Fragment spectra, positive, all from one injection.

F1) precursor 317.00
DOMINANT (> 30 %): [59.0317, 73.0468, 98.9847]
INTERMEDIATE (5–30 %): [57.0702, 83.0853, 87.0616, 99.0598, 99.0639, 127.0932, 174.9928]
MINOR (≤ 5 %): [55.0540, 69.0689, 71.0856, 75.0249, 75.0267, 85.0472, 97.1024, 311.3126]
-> Fragments with one fitting formula: 83.0853 C6H11+, 57.0702 C4H9+. No confident formula. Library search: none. Retention 19.8 min.

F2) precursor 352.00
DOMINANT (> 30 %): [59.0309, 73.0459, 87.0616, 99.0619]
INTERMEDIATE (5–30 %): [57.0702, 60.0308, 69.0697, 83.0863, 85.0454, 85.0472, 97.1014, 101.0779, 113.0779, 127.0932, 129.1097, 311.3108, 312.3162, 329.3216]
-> Fragments with one fitting formula: 97.1014 C7H13+, 69.0697 C5H9+, 57.0702 C4H9+. No confident formula. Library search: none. Retention 19.8 min.

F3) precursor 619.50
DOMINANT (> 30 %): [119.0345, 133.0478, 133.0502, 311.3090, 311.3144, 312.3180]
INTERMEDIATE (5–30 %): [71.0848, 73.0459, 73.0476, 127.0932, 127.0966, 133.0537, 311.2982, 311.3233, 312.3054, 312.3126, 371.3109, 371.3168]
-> Fragments with one fitting formula: 119.0345 C4H7O4+. No confident formula. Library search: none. Retention 19.8 min.

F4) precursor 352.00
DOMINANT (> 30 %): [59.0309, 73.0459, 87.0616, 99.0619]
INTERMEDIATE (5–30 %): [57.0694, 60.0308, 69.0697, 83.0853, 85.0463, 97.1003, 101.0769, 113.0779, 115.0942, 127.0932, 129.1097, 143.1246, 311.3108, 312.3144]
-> Fragments with one fitting formula: 83.0853 C6H11+, 69.0697 C5H9+. No confident formula. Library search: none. Retention 19.8 min.

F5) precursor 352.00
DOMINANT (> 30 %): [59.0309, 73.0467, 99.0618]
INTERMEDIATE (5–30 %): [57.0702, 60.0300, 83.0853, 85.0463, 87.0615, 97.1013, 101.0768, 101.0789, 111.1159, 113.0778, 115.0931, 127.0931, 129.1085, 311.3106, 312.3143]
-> Fragments with one fitting formula: 97.1013 C7H13+, 83.0853 C6H11+, 57.0702 C4H9+. No confident formula. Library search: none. Retention 19.8 min.

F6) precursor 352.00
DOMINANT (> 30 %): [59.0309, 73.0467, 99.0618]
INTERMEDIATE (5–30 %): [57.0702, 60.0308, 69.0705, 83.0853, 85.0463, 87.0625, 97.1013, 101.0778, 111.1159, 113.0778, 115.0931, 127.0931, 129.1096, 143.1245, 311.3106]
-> Fragments with one fitting formula: 97.1013 C7H13+, 83.0853 C6H11+, 57.0702 C4H9+. No confident formula. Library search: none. Retention 19.8 min.

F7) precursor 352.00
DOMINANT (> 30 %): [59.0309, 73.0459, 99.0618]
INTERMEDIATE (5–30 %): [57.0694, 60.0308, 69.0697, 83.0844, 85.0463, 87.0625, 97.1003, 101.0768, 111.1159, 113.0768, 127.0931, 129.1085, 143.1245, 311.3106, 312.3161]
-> Fragments with one fitting formula: 69.0697 C5H9+. No confident formula. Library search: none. Retention 19.8 min.

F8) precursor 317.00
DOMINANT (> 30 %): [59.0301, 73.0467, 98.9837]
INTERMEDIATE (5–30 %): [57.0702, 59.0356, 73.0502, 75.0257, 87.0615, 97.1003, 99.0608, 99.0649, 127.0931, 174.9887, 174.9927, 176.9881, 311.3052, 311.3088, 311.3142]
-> Fragments with one fitting formula: 57.0702 C4H9+. No confident formula. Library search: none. Retention 19.8 min.

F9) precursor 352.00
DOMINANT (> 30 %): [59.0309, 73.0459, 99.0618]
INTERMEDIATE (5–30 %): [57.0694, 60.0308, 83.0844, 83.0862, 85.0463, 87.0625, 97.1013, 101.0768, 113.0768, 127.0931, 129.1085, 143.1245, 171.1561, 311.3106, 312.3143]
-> Fragments with one fitting formula: 97.1013 C7H13+. No confident formula. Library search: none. Retention 19.8 min.

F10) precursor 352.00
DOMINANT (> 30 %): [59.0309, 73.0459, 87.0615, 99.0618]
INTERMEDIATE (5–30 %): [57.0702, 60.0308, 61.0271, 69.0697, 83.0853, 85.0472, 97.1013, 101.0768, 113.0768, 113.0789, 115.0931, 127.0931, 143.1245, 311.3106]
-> Fragments with one fitting formula: 97.1013 C7H13+, 83.0853 C6H11+, 69.0697 C5H9+, 57.0702 C4H9+. No confident formula. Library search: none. Retention 19.8 min.

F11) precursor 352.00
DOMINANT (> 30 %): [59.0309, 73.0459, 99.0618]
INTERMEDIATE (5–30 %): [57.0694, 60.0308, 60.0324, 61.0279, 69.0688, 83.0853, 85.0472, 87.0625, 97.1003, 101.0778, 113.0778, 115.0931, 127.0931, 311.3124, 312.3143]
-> Fragments with one fitting formula: 83.0853 C6H11+. No confident formula. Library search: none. Retention 19.9 min.

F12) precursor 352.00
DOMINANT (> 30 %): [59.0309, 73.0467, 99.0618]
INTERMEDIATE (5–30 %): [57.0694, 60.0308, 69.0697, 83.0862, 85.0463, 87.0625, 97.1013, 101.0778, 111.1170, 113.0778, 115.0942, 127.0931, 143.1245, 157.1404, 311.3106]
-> Fragments with one fitting formula: 111.1170 C8H15+, 97.1013 C7H13+, 69.0697 C5H9+. No confident formula. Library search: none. Retention 19.9 min.

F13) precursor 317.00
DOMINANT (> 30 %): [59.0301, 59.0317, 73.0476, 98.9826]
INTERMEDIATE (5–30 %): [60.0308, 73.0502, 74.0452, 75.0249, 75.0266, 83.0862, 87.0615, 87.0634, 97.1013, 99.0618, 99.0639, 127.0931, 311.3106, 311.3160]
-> Fragments with one fitting formula: 97.1013 C7H13+. No confident formula. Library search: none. Retention 19.9 min.

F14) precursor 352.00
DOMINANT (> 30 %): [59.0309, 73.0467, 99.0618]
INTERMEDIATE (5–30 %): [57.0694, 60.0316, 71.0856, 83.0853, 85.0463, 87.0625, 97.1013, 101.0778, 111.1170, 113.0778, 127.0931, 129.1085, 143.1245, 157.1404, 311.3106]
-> Fragments with one fitting formula: 111.1170 C8H15+, 97.1013 C7H13+, 83.0853 C6H11+, 71.0856 C5H11+. No confident formula. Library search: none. Retention 19.9 min.

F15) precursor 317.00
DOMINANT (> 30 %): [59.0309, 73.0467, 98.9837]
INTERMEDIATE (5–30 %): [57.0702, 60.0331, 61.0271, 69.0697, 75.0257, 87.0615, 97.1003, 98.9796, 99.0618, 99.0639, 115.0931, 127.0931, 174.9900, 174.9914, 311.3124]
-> Fragments with one fitting formula: 69.0697 C5H9+, 57.0702 C4H9+. No confident formula. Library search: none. Retention 19.9 min.

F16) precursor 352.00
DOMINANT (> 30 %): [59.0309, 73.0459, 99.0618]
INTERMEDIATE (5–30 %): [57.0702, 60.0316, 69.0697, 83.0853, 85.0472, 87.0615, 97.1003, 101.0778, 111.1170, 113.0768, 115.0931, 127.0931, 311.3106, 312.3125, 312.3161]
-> Fragments with one fitting formula: 111.1170 C8H15+, 83.0853 C6H11+, 69.0697 C5H9+, 57.0702 C4H9+. No confident formula. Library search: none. Retention 19.9 min.

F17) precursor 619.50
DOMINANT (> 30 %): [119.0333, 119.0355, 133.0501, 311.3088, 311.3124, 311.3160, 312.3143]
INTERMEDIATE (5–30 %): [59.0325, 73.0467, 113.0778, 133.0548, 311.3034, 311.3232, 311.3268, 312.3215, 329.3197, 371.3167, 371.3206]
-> Fragments with one fitting formula: 119.0355 C5H3N4+. No confident formula. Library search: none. Retention 19.9 min.

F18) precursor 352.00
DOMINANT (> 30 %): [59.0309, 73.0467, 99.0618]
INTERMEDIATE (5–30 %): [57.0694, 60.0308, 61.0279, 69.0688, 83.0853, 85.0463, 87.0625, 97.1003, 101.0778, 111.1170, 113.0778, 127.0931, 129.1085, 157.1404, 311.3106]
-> Fragments with one fitting formula: 111.1170 C8H15+, 83.0853 C6H11+. No confident formula. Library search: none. Retention 19.9 min.

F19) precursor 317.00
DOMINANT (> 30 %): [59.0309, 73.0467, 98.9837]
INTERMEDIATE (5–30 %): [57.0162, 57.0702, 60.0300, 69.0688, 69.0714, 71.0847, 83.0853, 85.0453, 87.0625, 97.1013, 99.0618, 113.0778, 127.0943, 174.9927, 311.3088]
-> Fragments with one fitting formula: 97.1013 C7H13+, 83.0853 C6H11+, 57.0702 C4H9+. No confident formula. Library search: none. Retention 19.9 min.

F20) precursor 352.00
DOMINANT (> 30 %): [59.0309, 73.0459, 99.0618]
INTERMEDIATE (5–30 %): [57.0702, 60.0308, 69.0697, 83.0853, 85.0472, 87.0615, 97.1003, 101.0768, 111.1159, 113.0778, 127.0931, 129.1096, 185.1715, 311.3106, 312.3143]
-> Fragments with one fitting formula: 83.0853 C6H11+, 69.0697 C5H9+, 57.0702 C4H9+. No confident formula. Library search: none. Retention 19.9 min.

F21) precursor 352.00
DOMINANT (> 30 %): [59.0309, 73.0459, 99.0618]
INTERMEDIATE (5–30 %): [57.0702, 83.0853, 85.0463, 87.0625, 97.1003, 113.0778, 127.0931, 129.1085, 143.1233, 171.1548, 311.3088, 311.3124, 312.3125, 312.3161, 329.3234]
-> Fragments with one fitting formula: 83.0853 C6H11+, 57.0702 C4H9+. No confident formula. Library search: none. Retention 19.9 min.

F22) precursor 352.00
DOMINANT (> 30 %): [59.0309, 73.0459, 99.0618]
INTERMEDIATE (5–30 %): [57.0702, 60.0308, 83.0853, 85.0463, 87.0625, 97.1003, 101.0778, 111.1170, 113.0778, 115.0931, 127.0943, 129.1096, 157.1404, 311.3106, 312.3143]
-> Fragments with one fitting formula: 111.1170 C8H15+, 83.0853 C6H11+, 57.0702 C4H9+. No confident formula. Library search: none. Retention 19.9 min.

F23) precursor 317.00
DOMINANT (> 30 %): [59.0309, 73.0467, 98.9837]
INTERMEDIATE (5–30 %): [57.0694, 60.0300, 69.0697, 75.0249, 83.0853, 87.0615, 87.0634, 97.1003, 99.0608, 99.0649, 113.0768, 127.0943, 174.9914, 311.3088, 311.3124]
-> Fragments with one fitting formula: 83.0853 C6H11+, 69.0697 C5H9+. No confident formula. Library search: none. Retention 19.9 min.

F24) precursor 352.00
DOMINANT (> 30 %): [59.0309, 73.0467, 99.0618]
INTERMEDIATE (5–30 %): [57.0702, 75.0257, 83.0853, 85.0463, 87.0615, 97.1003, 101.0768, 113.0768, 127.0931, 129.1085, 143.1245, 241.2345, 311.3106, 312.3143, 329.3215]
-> Fragments with one fitting formula: 83.0853 C6H11+, 57.0702 C4H9+. No confident formula. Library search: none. Retention 19.9 min.

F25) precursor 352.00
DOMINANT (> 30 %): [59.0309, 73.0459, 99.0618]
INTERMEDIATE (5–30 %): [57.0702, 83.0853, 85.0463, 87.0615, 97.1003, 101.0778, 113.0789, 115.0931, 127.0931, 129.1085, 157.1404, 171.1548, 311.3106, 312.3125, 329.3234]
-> Fragments with one fitting formula: 83.0853 C6H11+, 57.0702 C4H9+. No confident formula. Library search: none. Retention 19.9 min.

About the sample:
Method: in-house method, reversed-phase LC-HRMS
Run type: blank
Tags: Network
